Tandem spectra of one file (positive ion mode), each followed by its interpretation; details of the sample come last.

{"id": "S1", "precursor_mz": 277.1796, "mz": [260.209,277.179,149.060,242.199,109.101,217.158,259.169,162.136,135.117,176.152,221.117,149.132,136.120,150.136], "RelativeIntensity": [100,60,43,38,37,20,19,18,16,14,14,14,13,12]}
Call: Losses from the precursor: H2O to 259.169, C4H8 to 221.117, C2H4O2 to 217.158. C17H25O3+; most likely C17H24O3 as [M+H]+. No structure assigned. RT = 8.6 min

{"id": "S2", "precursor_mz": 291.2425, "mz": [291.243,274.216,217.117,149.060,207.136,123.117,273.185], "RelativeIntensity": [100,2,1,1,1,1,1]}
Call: Losses from the precursor: NH3 to 274.216. Best ion formula, uncertain: C18H31N2O+. A better scan would help confirm this. RT = 10.5 min

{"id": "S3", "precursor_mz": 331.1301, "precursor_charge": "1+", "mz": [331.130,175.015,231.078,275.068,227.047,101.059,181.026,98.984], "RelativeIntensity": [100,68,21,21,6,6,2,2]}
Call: Losses from the precursor: C4H8 to 275.068. Peaks explained: 275.068 C11H16O6P+, 231.078 C10H16O4P+, 227.047 C10H12O4P+, 175.015 C6H8O4P+, 101.059 C5H9O2+. Best ion formula, uncertain: C15H24O6P+. RT = 9.1 min.
Structure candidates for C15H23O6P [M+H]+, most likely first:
  15% CCCCOP(=O)(OCC1(CO)COC1)Oc1ccccc1 (in silico)
  85% none of these

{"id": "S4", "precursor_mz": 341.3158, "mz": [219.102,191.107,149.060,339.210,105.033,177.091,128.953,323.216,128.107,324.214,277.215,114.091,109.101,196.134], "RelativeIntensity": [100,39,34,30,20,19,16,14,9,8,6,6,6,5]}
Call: Low-mass fragments fit 128.107 C7H14NO+, 109.101 C8H13+. RT = 10.9 min

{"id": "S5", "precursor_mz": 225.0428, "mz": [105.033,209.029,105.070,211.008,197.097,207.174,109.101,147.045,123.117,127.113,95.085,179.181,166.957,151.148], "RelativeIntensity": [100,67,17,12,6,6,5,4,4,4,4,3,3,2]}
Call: Low-mass fragments fit 105.070 C8H9+. RT = 11.1 min

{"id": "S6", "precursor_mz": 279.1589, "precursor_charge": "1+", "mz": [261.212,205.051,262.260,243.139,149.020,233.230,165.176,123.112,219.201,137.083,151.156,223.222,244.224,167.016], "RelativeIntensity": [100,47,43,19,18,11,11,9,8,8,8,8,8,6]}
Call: Losses from the precursor: 2 H2O to 243.139. Composition C16H23O4+; not identified further. A better scan would help confirm this. Much of the strong signal is not assigned to this ion. RT = 8.7 min

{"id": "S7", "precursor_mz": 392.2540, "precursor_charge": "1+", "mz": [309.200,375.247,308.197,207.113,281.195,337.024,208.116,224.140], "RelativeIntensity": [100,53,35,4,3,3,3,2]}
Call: Composition C21H34N3O4+; not identified further. A better scan would help confirm this. Much of the strong signal is not assigned to this ion. RT = 10.5 min

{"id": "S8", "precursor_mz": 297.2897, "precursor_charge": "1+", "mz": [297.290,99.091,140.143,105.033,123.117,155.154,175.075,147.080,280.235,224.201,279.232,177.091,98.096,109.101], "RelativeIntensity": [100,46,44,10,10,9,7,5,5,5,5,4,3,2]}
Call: Fragments: 140.143 C9H18N+, 123.117 C9H15+, 99.091 C5H11N2+. C18H37N2O+; most likely C18H36N2O as [M+H]+. No structure assigned. RT = 9.9 min.
Structure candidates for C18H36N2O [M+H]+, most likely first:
  16% N-(2,2,6,6-tetramethylpiperidin-4-yl)nonanamide, CCCCCCCCC(=O)NC1CC(C)(C)NC(C)(C)C1
  14% CC1(C)CC(OC2CC(C)(C)NC(C)(C)C2)CC(C)(C)N1
  10% CC1(C)CCCC(C)(C)N1N1C(C)(C)CC(O)CC1(C)C
  60% none of these

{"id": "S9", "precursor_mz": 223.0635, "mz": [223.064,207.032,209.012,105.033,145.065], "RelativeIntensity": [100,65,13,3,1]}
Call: Reads as siloxane background ion. RT = 11.0 min

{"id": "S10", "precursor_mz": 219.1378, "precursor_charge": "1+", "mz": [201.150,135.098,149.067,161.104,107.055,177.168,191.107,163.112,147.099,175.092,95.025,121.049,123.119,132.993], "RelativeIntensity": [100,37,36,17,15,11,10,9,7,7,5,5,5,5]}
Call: Composition C14H19O2+; not identified further. A better scan would help confirm this. Much of the strong signal is not assigned to this ion. RT = 9.3 min

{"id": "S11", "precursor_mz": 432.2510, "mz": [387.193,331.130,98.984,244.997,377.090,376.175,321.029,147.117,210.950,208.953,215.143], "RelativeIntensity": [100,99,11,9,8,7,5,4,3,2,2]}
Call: Losses from the precursor: C2H7N to 387.193. Formula candidates: C21H39NO6P+ (score 0.18, explains 63%). RT = 9.3 min

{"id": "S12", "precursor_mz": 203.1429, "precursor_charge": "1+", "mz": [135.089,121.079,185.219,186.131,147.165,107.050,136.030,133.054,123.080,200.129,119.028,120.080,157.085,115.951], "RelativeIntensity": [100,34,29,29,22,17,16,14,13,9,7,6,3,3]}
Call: Composition C14H19O+; not identified further. A better scan would help confirm this. Much of the strong signal is not assigned to this ion. RT = 10.0 min

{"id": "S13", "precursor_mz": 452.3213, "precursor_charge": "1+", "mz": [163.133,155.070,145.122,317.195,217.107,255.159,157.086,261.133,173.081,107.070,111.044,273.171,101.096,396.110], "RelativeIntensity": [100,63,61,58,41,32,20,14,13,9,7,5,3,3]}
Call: Peaks explained: 163.133 C8H19O3+, 155.070 C8H11O3+. [M+NH4]+ of C22H42O8, probably Bis[2-(2-butoxyethoxy)ethyl] hexandioate, CCCCOCCOCCOC(=O)CCCCC(=O)OCCOCCOCCCC. RT = 11.3 min.
Structure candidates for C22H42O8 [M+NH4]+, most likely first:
  72% Bis[2-(2-butoxyethoxy)ethyl] hexandioate, CCCCOCCOCCOC(=O)CCCCC(=O)OCCOCCOCCCC
  7% bis[2-[2-(2-methylpropoxy)ethoxy]ethyl] hexanedioate, CC(C)COCCOCCOC(=O)CCCCC(=O)OCCOCCOCC(C)C
  3% bis[2-(2-butoxyethoxy)ethyl] 3-methylpentanedioate, CCCCOCCOCCOC(=O)CC(C)CC(=O)OCCOCCOCCCC
  18% none of these

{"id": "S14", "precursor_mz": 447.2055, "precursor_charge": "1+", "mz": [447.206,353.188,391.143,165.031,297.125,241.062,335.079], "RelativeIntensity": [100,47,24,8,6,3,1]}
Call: Losses from the precursor: C4H8 to 391.143. Formula candidates: C21H37O6P2+ (score 0.39, explains 96%). RT = 10.9 min

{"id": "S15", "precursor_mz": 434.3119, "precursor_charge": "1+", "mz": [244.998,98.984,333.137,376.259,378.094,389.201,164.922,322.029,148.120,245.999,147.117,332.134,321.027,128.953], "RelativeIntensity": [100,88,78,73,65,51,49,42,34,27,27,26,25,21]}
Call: Best ion formula, uncertain: C23H40N5O3+. Another ion of the same compound would help confirm this. RT = 9.2 min

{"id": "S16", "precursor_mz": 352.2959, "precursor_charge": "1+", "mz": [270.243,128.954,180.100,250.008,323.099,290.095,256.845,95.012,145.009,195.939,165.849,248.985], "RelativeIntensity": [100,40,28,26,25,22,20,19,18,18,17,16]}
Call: Best ion formula, uncertain: C20H38N3O2+. A better scan would help confirm this. RT = 8.7 min

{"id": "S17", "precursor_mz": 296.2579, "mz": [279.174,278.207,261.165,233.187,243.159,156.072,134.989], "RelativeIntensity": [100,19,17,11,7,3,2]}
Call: Composition C18H34NO2+; not identified further. A better scan would help confirm this. Much of the strong signal is not assigned to this ion. RT = 7.6 min

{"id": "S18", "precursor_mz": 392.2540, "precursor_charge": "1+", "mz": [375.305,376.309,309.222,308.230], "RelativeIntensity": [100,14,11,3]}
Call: Composition C21H34N3O4+; not identified further. A better scan would help confirm this. Much of the strong signal is not assigned to this ion. RT = 10.5 min

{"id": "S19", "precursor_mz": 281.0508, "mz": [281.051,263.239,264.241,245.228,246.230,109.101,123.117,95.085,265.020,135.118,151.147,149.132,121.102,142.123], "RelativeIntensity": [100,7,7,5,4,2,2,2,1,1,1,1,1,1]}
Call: No annotation. RT = 11.2 min

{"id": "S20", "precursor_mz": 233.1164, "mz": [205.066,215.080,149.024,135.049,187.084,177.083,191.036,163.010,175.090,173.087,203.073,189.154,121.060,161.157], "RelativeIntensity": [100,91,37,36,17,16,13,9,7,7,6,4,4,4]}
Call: Composition C14H17O3+; not identified further. A better scan would help confirm this. Much of the strong signal is not assigned to this ion. RT = 8.1 min

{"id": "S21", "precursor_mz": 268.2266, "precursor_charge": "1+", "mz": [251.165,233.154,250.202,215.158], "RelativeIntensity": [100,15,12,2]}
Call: Composition C16H30NO2+; not identified further. A better scan would help confirm this. Much of the strong signal is not assigned to this ion. RT = 8.9 min

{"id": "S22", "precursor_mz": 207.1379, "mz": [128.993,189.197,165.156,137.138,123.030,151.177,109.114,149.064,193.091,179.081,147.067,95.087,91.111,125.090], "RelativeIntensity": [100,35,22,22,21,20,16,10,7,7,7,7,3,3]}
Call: Composition C13H19O2+; not identified further. A better scan would help confirm this. Much of the strong signal is not assigned to this ion. RT = 11.2 min

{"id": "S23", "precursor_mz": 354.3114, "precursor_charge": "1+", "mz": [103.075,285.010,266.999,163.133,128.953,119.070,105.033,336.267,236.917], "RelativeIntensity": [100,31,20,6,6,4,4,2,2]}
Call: Low-mass fragments fit 103.075 C5H11O2+. RT = 10.3 min

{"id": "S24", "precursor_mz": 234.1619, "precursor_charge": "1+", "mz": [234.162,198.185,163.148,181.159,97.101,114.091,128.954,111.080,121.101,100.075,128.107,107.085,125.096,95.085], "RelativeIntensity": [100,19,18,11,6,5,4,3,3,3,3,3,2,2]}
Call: Losses from the precursor: HCl to 198.185. [M+H]+ of C12H24ClNO; a weak lead is 12-chlorododecanamide, NC(=O)CCCCCCCCCCCCl or something close to it. RT = 10.2 min.
Structure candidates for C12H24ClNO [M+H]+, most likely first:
  64% 12-chlorododecanamide, NC(=O)CCCCCCCCCCCCl
  36% none of these

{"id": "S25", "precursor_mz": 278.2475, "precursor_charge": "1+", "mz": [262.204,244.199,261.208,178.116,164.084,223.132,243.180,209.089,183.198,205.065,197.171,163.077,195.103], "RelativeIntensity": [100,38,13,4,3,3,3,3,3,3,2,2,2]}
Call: Composition C18H32NO+; not identified further. A better scan would help confirm this. Much of the strong signal is not assigned to this ion. RT = 10.7 min

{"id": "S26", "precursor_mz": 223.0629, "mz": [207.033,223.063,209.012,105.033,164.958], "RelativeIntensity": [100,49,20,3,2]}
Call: Reads as siloxane background ion. RT = 8.1 min

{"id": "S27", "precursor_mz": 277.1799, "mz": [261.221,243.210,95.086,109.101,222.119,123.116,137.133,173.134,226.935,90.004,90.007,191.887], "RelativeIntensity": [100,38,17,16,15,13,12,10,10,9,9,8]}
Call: Composition C17H25O3+; not identified further. A better scan would help confirm this. Much of the strong signal is not assigned to this ion. RT = 10.6 min

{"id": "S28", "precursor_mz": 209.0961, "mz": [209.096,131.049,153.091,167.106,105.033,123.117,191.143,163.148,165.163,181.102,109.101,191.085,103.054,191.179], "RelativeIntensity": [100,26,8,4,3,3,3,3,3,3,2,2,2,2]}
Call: Losses from the precursor: CO to 181.102, C6H6 to 131.049. Tentatively Chalcone, O=C(C=Cc1ccccc1)c1ccccc1 (C15H12O, [M+H]+). RT = 9.4 min.
Structure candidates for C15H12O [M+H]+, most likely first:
  59% Chalcone, O=C(C=Cc1ccccc1)c1ccccc1
  41% none of these

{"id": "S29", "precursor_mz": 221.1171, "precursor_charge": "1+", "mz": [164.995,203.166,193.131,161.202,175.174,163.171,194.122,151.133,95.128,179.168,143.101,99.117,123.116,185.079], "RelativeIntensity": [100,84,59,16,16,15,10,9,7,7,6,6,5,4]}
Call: Composition C13H17O3+; not identified further. A better scan would help confirm this. Much of the strong signal is not assigned to this ion. RT = 10.6 min

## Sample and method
Organism or sample type: Homo sapiens
Mass spectrometer: LTQ Orbitrap Velos
Study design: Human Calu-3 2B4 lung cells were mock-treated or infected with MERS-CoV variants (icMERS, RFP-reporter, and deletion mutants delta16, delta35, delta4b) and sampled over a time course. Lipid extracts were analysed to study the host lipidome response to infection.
This injection: treatment: MERS-CoV delta35 mutant infection; time: 18 hours; method: lipidomics, positive mode; material: Calu-3 2B4 cells
Project: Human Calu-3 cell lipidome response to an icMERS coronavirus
